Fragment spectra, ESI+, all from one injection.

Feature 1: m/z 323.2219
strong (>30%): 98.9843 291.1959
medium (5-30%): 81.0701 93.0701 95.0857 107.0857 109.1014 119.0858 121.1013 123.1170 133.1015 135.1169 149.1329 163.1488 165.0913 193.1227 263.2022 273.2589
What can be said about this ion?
Ion formula probably C19H31O4+. Estimated probability 0.72. Retention 10.8 min.
Assigned peaks: 291.1959 C18H27O3+ loss of CH4O; 193.1227 C12H17O2+; 165.0913 C10H13O2+; 163.1488 C12H19+; 149.1329 C11H17+; 135.1169 C10H15+; 133.1015 C10H13+; 123.1170 C9H15+; 121.1013 C9H13+; 119.0858 C9H11+; 109.1014 C8H13+; 107.0857 C8H11+; 95.0857 C7H11+; 93.0701 C7H9+; 81.0701 C6H9+

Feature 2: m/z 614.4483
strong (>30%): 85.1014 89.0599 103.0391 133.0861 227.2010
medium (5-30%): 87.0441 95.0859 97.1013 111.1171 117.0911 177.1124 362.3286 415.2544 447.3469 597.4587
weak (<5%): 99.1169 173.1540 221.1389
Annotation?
Ion C30H64NO11+, likely [M+NH4]+ of C30H60O11; structure open. Class: Carboxylic acids and derivatives. A better scan would help confirm this. Estimated probability 0.89. Retention 10.8 min.
Assigned peaks: 415.2544 C18H39O10+; 227.2010 C14H27O2+; 221.1389 C10H21O5+; 177.1124 C8H17O4+; 173.1540 C10H21O2+; 133.0861 C6H13O3+; 117.0911 C6H13O2+; 111.1171 C8H15+; 103.0391 C4H7O3+; 99.1169 C7H15+; 97.1013 C7H13+; 95.0859 C7H11+; 89.0599 C4H9O2+; 87.0441 C4H7O2+; 85.1014 C6H13+
Possible structures for C30H60O11 [M+NH4]+ (probability): CCCCCCCCCCCOCCOCCOCCOCCOCCOCCOCCOCCOCCC(=O)O (in silico) (10%); CCCCCCCCCCCC(=O)OCCOCCOCCOCCOCCOCCOCCOCCOCCO (6%); CCCCCCCCCCCOCCOCCOCCOCCOCCOCCOCCOCCOCC(=O)OC (in silico) (5%); other (79%)

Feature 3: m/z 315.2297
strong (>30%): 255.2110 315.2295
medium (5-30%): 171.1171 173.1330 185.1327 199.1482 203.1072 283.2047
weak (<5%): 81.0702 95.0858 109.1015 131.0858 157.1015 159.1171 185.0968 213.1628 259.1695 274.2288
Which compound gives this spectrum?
Ion C19H32NaO2+, likely [M+Na]+ of C19H32O2; structure open. This ion alone may not settle the call. Estimated probability 0.80. Retention 10.9 min.
Assigned peaks: 315.2295 precursor; 274.2288 C19H30O+•; 255.2110 C19H27+ loss of H5NaO2; 173.1330 C13H17+; 171.1171 C13H15+; 159.1171 C12H15+; 157.1015 C12H13+; 131.0858 C10H11+; 109.1015 C8H13+; 95.0858 C7H11+; 81.0702 C6H9+

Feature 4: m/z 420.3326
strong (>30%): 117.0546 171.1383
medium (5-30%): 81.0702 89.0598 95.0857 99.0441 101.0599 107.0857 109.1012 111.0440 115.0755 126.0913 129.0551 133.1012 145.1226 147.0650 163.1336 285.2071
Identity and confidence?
Ion formula probably C22H46NO6+. Estimated probability 0.85. Retention 11.1 min.
Assigned peaks: 171.1383 C10H19O2+; 163.1336 C8H19O3+; 147.0650 C6H11O4+; 145.1226 C8H17O2+; 133.1012 C10H13+; 129.0551 C6H9O3+; 126.0913 C7H12NO+; 117.0546 C5H9O3+; 115.0755 C6H11O2+; 111.0440 C6H7O2+; 109.1012 C8H13+; 107.0857 C8H11+; 101.0599 C5H9O2+; 99.0441 C5H7O2+; 95.0857 C7H11+; 81.0702 C6H9+
Possible structures for C22H42O6 [M+NH4]+ (probability): Span 40, CCCCCCCCCCCCCCCC(=O)OCC(O)C1OCC(O)C1O (24%); Triethylene glycol bis(2-ethylhexanoate), CCCCC(CC)C(=O)OCCOCCOCCOC(=O)C(CC)CCCC (4%); other (72%)

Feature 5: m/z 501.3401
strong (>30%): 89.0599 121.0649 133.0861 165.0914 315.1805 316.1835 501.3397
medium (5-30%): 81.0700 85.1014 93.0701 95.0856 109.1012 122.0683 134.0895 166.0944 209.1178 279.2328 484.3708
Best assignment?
Ion C25H50NaO8+, likely [M+Na]+ of C25H50O8; structure open. This ion alone may not settle the call. Estimated probability 0.92. Retention 11.1 min.
Assigned peaks: 501.3397 precursor; 209.1178 C12H17O3+; 165.0914 C10H13O2+; 133.0861 C6H13O3+; 121.0649 C8H9O+; 109.1012 C8H13+; 95.0856 C7H11+; 93.0701 C7H9+; 89.0599 C4H9O2+; 85.1014 C6H13+; 81.0700 C6H9+

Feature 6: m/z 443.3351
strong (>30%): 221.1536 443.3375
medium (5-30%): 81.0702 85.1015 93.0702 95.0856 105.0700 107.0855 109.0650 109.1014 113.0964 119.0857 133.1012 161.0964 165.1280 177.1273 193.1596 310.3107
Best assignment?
Fragments with one fitting formula: 165.1280 C11H17O+, 133.1012 C10H13+, 119.0857 C9H11+, 113.0964 C7H13O+, 109.1014 C8H13+, 109.0650 C7H9O+, 107.0855 C8H11+, 105.0700 C8H9+, 95.0856 C7H11+, 93.0702 C7H9+, 85.1015 C6H13+, 81.0702 C6H9+. Retention 11.1 min.

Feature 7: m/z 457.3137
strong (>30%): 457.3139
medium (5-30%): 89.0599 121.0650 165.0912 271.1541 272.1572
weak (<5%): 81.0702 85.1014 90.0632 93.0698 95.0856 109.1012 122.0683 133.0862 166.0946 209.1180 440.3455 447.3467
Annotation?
Ion C23H46NaO7+, likely [M+Na]+ of C23H46O7; structure open. This ion alone may not settle the call. Estimated probability 0.90. Retention 11.1 min.
Assigned peaks: 457.3139 precursor; 209.1180 C12H17O3+; 165.0912 C10H13O2+; 133.0862 C6H13O3+; 121.0650 C8H9O+; 109.1012 C8H13+; 95.0856 C7H11+; 93.0698 C7H9+; 89.0599 C4H9O2+; 85.1014 C6H13+; 81.0702 C6H9+

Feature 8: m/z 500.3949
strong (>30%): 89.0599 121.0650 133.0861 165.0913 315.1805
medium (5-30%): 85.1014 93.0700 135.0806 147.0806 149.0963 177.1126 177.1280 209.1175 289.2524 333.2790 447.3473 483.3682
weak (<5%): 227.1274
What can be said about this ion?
[M+NH4]+ of C28H50O6; a weak lead is CCCCCCCCCCCCc1ccc(OCCOCCOCCOCCOCCO)cc1 or something close to it. Class: Benzene and substituted derivatives. Estimated probability 0.50. Retention 11.2 min.
Assigned peaks: 483.3682 C28H51O6+ loss of NH3; 447.3473 C28H47O4+ loss of 2 H2O + NH3; 315.1805 C16H27O6+; 227.1274 C12H19O4+; 209.1175 C12H17O3+; 177.1280 C12H17O+; 165.0913 C10H13O2+; 149.0963 C10H13O+; 147.0806 C10H11O+; 135.0806 C9H11O+; 121.0650 C8H9O+; 93.0700 C7H9+; 85.1014 C6H13+
Possible structures for C28H50O6 [M+NH4]+ (probability): CCCCCCCCCCCCc1ccc(OCCOCCOCCOCCOCCO)cc1 (17%); CCCCCCCCCC(C)(C)c1ccc(OCCOCCOCCOCCOCCO)cc1 (in silico) (5%); other (78%)

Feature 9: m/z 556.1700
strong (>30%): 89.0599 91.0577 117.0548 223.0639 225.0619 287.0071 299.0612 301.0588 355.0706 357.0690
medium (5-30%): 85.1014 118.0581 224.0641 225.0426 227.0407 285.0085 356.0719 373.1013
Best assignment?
Fragments with one fitting formula: 117.0548 C5H9O3+, 89.0599 C4H9O2+, 85.1014 C6H13+. Retention 11.2 min.

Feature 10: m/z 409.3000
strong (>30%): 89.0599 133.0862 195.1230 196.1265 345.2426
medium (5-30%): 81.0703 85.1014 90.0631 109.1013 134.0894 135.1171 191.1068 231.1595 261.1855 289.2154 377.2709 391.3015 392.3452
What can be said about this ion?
Fragments with one fitting formula: 135.1171 C10H15+, 133.0862 C6H13O3+, 109.1013 C8H13+, 89.0599 C4H9O2+, 85.1014 C6H13+, 81.0703 C6H9+. Retention 11.3 min.

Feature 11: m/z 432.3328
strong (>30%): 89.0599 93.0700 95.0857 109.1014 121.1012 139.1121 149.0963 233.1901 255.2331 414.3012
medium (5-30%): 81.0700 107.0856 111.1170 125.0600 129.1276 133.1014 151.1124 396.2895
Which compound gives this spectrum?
Ion C23H46NO6+, likely [M+NH4]+ of C23H42O6; structure open. A better scan would help confirm this. Estimated probability 0.92. Retention 11.4 min.
Assigned peaks: 255.2331 C16H31O2+; 233.1901 C16H25O+; 151.1124 C10H15O+; 149.0963 C10H13O+; 139.1121 C9H15O+; 133.1014 C10H13+; 129.1276 C8H17O+; 125.0600 C7H9O2+; 121.1012 C9H13+; 111.1170 C8H15+; 109.1014 C8H13+; 107.0856 C8H11+; 95.0857 C7H11+; 93.0700 C7H9+; 81.0700 C6H9+

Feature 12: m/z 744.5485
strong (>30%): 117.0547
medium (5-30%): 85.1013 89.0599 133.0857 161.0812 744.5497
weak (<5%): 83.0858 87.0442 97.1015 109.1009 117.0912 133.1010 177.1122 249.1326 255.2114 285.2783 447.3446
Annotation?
Fragments with one fitting formula: 161.0812 C7H13O4+, 133.0857 C6H13O3+, 117.0547 C5H9O3+, 89.0599 C4H9O2+, 85.1013 C6H13+. Retention 11.4 min.

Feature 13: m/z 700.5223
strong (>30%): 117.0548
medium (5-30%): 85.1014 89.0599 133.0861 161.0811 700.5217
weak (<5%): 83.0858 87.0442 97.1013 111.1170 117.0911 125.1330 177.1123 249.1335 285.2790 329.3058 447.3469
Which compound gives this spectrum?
Fragments with one fitting formula: 161.0811 C7H13O4+, 133.0861 C6H13O3+, 117.0548 C5H9O3+, 89.0599 C4H9O2+, 85.1014 C6H13+. Candidate ion formulas, none certain: C35H74NO12+ 0.29. Retention 11.4 min.

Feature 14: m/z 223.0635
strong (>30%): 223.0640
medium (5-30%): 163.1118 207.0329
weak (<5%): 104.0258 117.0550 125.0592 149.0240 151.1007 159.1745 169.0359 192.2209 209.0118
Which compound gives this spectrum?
Likely siloxane background ion. A better scan would help confirm this. Estimated probability 0.93. Retention 11.5 min.

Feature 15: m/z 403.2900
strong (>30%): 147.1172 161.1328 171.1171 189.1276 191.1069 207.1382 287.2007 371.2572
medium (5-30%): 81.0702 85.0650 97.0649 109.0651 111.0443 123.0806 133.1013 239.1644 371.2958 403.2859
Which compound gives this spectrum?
Fragments with one fitting formula: 171.1171 C13H15+, 161.1328 C12H17+, 147.1172 C11H15+, 133.1013 C10H13+, 123.0806 C8H11O+, 111.0443 C6H7O2+, 109.0651 C7H9O+, 97.0649 C6H9O+, 85.0650 C5H9O+, 81.0702 C6H9+. Retention 11.6 min.

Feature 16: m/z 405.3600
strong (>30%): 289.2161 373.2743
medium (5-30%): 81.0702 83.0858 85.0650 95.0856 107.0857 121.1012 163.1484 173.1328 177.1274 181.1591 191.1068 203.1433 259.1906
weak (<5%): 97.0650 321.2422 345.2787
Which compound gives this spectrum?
Fragments with one fitting formula: 173.1328 C13H17+, 163.1484 C12H19+, 121.1012 C9H13+, 107.0857 C8H11+, 95.0856 C7H11+, 85.0650 C5H9O+, 83.0858 C6H11+, 81.0702 C6H9+. Retention 11.6 min.

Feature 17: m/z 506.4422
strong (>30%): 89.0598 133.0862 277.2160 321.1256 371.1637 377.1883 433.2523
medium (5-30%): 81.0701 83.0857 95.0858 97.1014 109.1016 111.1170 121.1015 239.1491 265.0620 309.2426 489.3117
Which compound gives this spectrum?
[M+NH4]+ of C28H56O6; a weak lead is CCCCCCCCC=CCCCCCCCCOCCOCCOCCOCCOCCO or something close to it. Estimated probability 0.58. Retention 11.9 min.
Assigned peaks: 277.2160 C18H29O2+; 239.1491 C10H23O6+; 121.1015 C9H13+; 111.1170 C8H15+; 109.1016 C8H13+; 97.1014 C7H13+; 95.0858 C7H11+; 83.0857 C6H11+; 81.0701 C6H9+
Possible structures for C28H56O6 [M+NH4]+ (probability): CCCCCCCCC=CCCCCCCCCOCCOCCOCCOCCOCCO (58%); other (42%)

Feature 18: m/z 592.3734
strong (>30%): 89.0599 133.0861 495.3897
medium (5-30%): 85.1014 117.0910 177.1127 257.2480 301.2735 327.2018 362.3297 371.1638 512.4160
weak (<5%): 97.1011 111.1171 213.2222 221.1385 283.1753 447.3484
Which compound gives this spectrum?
[M+NH4]+ of C26H54O11S; a weak lead is CCCCCCCCCCCCOCCOCCOCCOCCOCCOCCOCCOS(=O)(=O)O or something close to it. Class: Organic sulfuric acids and derivatives. Estimated probability 0.57. Retention 11.9 min.
Assigned peaks: 495.3897 C26H55O8+ loss of H3NO3S; 327.2018 C14H31O8+; 301.2735 C18H37O3+; 257.2480 C16H33O2+; 221.1385 C10H21O5+; 177.1127 C8H17O4+; 133.0861 C6H13O3+; 117.0910 C6H13O2+; 89.0599 C4H9O2+; 85.1014 C6H13+
Possible structures for C26H54O11S [M+NH4]+ (probability): CCCCCCCCCCCCOCCOCCOCCOCCOCCOCCOCCOS(=O)(=O)O (57%); other (43%)

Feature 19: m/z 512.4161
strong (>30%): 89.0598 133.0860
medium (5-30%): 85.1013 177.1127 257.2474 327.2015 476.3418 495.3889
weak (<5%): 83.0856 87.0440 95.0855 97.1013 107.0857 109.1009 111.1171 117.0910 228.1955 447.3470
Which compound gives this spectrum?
[M+NH4]+ of C26H54O8; a weak lead is Dodecylheptaglycol, CCCCCCCCCCCCOCCOCCOCCOCCOCCOCCOCCO or something close to it. Estimated probability 0.69. Retention 11.9 min.
Assigned peaks: 495.3889 C26H55O8+ loss of NH3; 327.2015 C14H31O8+; 257.2474 C16H33O2+; 228.1955 C13H26NO2+; 177.1127 C8H17O4+; 133.0860 C6H13O3+; 117.0910 C6H13O2+; 107.0857 C8H11+; 97.1013 C7H13+; 89.0598 C4H9O2+; 85.1013 C6H13+; 83.0856 C6H11+
Possible structures for C26H54O8 [M+NH4]+ (probability): Dodecylheptaglycol, CCCCCCCCCCCCOCCOCCOCCOCCOCCOCCOCCO (69%); other (31%)

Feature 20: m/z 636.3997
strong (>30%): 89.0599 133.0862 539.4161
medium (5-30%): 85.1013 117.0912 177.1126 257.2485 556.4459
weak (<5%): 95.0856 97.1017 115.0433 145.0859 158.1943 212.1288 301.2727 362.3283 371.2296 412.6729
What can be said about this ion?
[M+NH4]+ of C28H58O12S; probably CCCCCCCCCCCCOCCOCCOCCOCCOCCOCCOCCOCCOS(=O)(=O)O or a near isomer. Estimated probability 0.71. Retention 12.0 min.
Assigned peaks: 539.4161 C28H59O9+ loss of H3NO3S; 257.2485 C16H33O2+; 177.1126 C8H17O4+; 133.0862 C6H13O3+; 117.0912 C6H13O2+; 95.0856 C7H11+; 89.0599 C4H9O2+; 85.1013 C6H13+
Possible structures for C28H58O12S [M+NH4]+ (probability): CCCCCCCCCCCCOCCOCCOCCOCCOCCOCCOCCOCCOS(=O)(=O)O (71%); other (29%)

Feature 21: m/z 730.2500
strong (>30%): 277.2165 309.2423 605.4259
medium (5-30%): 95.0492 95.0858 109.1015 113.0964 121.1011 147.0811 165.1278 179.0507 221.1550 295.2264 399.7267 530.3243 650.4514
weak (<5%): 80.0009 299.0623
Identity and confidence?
Fragments with one fitting formula: 165.1278 C11H17O+, 121.1011 C9H13+, 113.0964 C7H13O+, 109.1015 C8H13+, 95.0858 C7H11+, 95.0492 C6H7O+. Retention 12.0 min.

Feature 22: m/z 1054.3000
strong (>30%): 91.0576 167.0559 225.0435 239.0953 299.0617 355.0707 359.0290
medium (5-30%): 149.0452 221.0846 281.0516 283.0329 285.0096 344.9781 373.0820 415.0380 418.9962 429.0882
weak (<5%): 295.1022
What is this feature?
Likely siloxane background ion. Estimated probability 0.95. Retention 12.4 min.

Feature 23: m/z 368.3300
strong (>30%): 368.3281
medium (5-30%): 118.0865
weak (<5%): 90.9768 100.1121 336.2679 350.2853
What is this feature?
Ion formula probably C24H43NNa+. This ion alone may not settle the call. Retention 12.4 min.

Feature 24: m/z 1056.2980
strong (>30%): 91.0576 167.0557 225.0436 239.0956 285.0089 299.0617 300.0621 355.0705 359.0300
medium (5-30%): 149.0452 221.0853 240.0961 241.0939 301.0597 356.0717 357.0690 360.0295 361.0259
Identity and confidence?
Likely siloxane background ion. Estimated probability 0.95. Retention 12.5 min.

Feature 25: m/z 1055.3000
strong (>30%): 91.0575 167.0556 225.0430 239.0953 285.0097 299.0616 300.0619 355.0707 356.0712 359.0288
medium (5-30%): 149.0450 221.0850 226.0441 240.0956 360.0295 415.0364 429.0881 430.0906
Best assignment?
Likely siloxane background ion. Estimated probability 0.95. Retention 12.7 min.

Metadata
Source given for the study: environmental samples
Instrument: Q Exactive
Study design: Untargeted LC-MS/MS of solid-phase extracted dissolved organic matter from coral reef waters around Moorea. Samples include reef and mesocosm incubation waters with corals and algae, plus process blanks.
Extract: solid-phase extraction (PPL)
Material: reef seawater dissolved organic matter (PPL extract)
Setting: coral reef, Moorea
Title: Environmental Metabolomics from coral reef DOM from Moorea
